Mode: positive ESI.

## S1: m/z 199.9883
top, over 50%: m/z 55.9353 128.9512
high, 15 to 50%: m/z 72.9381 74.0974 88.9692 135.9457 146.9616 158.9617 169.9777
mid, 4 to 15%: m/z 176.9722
Likely inorganic or metal-containing ion. Retention 11.4 min.

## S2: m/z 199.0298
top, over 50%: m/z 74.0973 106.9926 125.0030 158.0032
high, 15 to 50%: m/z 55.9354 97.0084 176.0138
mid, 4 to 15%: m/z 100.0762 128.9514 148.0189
Unassigned. Retention 11.4 min.

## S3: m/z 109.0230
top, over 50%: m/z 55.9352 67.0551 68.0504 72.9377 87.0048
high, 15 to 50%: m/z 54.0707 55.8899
Likely inorganic or metal-containing ion. A better scan would help confirm this. Retention 11.4 min.

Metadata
Organism: Mus musculus
MS platform: Q Exactive
Preparation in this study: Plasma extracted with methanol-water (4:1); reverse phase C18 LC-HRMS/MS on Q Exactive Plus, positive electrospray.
Extract: methanol-water (4:1)
Treatment: antibiotics
Strain: C57Bl/6j
Material: blood plasma
Health: healthy
Method: C18 positive, Q Exactive Plus
Title: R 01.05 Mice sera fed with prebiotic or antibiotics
Tags: C57Bl/6, Mice, plasma
Repository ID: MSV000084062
